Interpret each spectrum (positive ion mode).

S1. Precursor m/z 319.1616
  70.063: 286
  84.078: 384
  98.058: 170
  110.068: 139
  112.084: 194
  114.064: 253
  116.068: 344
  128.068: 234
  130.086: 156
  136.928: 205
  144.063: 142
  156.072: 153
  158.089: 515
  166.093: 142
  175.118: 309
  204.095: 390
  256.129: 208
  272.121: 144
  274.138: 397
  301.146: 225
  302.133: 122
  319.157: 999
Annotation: Precursor loses H2O to 301.146. By mass alone: 130.086 C6H12NO2+, 114.064 C4H8N3O+. Candidate ion formulas, none certain: C12H23N4O6+ (score 0.17, explains 67%). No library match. Retention time: 14 s.

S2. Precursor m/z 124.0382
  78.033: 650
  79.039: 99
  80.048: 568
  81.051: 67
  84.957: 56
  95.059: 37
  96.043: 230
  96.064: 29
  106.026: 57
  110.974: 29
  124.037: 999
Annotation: Precursor loses CO to 96.043, CO2 to 80.048, CH2O2 to 78.033. By mass alone: 78.033 C5H4N+. No confident formula. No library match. Retention time: 17 s.

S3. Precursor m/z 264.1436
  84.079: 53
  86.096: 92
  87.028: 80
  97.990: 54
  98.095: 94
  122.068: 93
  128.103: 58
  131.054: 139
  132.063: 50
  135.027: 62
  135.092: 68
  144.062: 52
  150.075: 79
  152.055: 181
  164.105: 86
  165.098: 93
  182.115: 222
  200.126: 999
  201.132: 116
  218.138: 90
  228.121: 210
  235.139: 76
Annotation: Likely formula C11H21NO6 ([M+H]+, ion C11H22NO6+). This scan alone may not settle the call. Confidence 0.78. Retention time: 23 s.
Assigned peaks: 84.079 C5H10N+; 86.096 C5H12N+; 98.095 C6H12N+; 132.063 C5H10NO3+; 135.027 C4H7O5+; 150.075 C5H12NO4+; 164.105 C10H14NO+; 182.115 C10H16NO2+; 200.126 C10H18NO3+; 228.121 C11H18NO4+

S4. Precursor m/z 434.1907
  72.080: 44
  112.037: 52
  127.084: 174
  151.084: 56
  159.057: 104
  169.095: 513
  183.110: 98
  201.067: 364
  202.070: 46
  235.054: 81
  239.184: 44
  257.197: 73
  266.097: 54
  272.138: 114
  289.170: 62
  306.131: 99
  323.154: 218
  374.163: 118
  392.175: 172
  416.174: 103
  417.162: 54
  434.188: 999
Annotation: Precursor loses H2O to 416.174, C2H2O to 392.175, C2H4O2 to 374.163. Candidate ion formulas, none certain: C25H28N3O2S+ (score 0.77, explains 90%). If right, neutral C25H27N3O2S, [M+H]+. Assuming C25H28N3O2S+: fragments: 416.174 C25H26N3OS+, 392.175 C23H26N3OS+, 374.163 C23H24N3S+, 323.154 C20H23N2S+, 266.097 C17H16NS+, 235.054 C16H11S+, 183.110 C9H15N2O2+, 169.095 C8H13N2O2+, 159.057 C6H11N2OS+, 151.084 C8H11N2O+, 112.037 C5H6NO2+, 72.080 C4H10N+. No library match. Retention time: 24 s.

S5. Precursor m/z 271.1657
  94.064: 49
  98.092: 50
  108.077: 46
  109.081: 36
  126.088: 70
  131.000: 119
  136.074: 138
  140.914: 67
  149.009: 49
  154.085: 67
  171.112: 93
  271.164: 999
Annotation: Best ion formula, uncertain: C13H23N2O4+. This scan alone may not settle the call. Retention time: 117 s.

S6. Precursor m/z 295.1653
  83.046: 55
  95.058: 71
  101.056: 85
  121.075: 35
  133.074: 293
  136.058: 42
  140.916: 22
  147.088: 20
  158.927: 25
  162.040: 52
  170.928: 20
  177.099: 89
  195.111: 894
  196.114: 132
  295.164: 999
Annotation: Best ion formula, uncertain: C15H23N2O4+. Confidence 0.61. Retention time: 138 s.
Assigned peaks: 95.058 C5H7N2+; 133.074 C8H9N2+; 136.058 C4H10NO4+; 195.111 C10H15N2O2+; 295.164 C15H23N2O4+ precursor

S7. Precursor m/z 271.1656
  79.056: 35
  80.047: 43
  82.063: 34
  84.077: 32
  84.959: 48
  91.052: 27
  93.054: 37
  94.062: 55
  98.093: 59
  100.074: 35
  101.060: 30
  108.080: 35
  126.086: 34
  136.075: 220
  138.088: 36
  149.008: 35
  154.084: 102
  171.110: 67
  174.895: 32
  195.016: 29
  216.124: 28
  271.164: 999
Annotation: Best ion formula, uncertain: C13H23N2O4+. This scan alone may not settle the call. Retention time: 147 s.

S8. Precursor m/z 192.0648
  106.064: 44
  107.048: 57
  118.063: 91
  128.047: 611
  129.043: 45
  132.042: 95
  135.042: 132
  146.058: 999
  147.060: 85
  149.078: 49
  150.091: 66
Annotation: [M+H]+ of C10H9NO3, probably (2-oxo-2,3-dihydro-1H-indol-3-yl)acetic acid, O=C(O)CC1C(O)=Nc2ccccc21. Class: Indoles and derivatives. Confidence 0.86. Retention time: 152 s.
Assigned peaks: 106.064 C7H8N+; 107.048 C7H7O+; 118.063 C8H8N+; 132.042 C8H6NO+; 135.042 C8H7O2+; 146.058 C9H8NO+
Possible structures for C10H9NO3 [M+H]+ (probability): 0.86 (2-oxo-2,3-dihydro-1H-indol-3-yl)acetic acid, O=C(O)CC1C(O)=Nc2ccccc21; 0.14 not listed

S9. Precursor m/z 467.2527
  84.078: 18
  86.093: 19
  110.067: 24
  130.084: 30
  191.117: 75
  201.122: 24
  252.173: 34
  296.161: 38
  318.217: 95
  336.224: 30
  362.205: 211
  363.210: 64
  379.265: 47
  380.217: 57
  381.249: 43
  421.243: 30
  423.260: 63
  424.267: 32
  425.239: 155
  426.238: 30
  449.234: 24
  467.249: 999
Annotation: Precursor loses H2O to 449.234. Candidate ion formulas, none certain: C27H35N2O5+ (score 0.17, explains 81%). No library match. Retention time: 153 s.

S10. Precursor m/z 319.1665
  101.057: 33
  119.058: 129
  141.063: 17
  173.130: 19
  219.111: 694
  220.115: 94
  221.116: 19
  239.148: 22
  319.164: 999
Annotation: Candidate ion formulas, none certain: C17H23N2O4+ (score 0.74, explains 78%). If right, neutral C17H22N2O4, [M+H]+. Assuming C17H23N2O4+: fragment formulas: 219.111 C12H15N2O2+, 119.058 C7H7N2+. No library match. Retention time: 153 s.

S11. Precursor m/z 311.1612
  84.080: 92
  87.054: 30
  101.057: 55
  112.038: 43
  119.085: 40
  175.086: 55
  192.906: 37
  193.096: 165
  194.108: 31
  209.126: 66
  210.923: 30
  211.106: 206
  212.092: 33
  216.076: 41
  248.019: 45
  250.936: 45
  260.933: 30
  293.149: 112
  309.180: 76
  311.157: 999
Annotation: Best ion formula, uncertain: C15H23N2O5+. Confidence 0.59. Retention time: 157 s.
Assigned peaks: 84.080 C5H10N+; 87.054 C3H7N2O+; 112.038 C5H6NO2+; 119.085 C9H11+; 193.096 C10H13N2O2+; 209.126 C11H17N2O2+; 211.106 C10H15N2O3+; 212.092 C13H12N2O+•; 216.076 C13H12O3+•; 311.157 C15H23N2O5+ precursor

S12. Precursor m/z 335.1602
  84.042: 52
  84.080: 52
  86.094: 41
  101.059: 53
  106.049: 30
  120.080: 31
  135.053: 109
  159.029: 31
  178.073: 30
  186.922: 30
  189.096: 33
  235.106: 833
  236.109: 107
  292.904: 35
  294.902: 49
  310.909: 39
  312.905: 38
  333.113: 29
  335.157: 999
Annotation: By mass alone: 101.059 C5H9O2+, 84.080 C5H10N+. Candidate ion formulas, none certain: C17H23N2O5+ (score 0.22, explains 63%). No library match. Retention time: 164 s.

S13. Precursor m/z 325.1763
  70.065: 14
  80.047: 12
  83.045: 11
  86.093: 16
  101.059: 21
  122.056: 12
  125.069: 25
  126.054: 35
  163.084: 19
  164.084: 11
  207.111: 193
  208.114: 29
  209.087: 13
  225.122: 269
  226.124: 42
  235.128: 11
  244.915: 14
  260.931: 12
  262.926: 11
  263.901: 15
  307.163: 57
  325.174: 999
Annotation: Likely formula C16H24N2O5 ([M+H]+, ion C16H25N2O5+). This scan alone may not settle the call. Confidence 0.73. Retention time: 164 s.
Assigned peaks: 70.065 C4H8N+; 101.059 C5H9O2+; 125.069 C6H9N2O+; 126.054 C6H8NO2+; 163.084 C9H11N2O+; 207.111 C11H15N2O2+; 225.122 C11H17N2O3+; 235.128 C9H19N2O5+; 307.163 C16H23N2O4+; 325.174 C16H25N2O5+ precursor

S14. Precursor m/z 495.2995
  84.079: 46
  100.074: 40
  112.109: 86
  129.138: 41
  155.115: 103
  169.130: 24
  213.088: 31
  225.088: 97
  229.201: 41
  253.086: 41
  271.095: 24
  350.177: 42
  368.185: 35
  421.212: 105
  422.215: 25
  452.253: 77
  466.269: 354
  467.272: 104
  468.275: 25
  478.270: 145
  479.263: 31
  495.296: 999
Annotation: By mass alone: 129.138 C7H17N2+, 84.079 C5H10N+. No confident formula. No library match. Retention time: 170 s.

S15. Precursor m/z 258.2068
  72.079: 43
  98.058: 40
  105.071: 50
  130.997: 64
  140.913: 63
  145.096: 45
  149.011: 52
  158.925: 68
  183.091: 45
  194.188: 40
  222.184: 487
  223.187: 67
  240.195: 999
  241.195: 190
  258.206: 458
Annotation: Likely formula C14H27NO3 ([M+H]+, ion C14H28NO3+). This scan alone may not settle the call. Confidence 0.88. Retention time: 178 s.
Assigned peaks: 72.079 C4H10N+; 222.184 C14H24NO+; 240.195 C14H26NO2+; 258.206 C14H28NO3+ precursor
Possible structures for C14H27NO3 [M+H]+ (probability): 0.11 CC1NC(CCCCCCCC(=O)O)CCC1O; 0.89 not listed

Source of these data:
Source: Mus musculus
Acquired on: maXis
Preparation in this study: Samples extracted in 1:1 methanol/water with sulfamethazine, homogenized, dried and resuspended with sulfadimethoxine; C18 reversed-phase UHPLC-MS/MS on a Q-Exactive.
This injection: genotype: TH-Cre; treatment: control virus (no DREADD) with C21; time: day 5 of C21; material: feces
Repository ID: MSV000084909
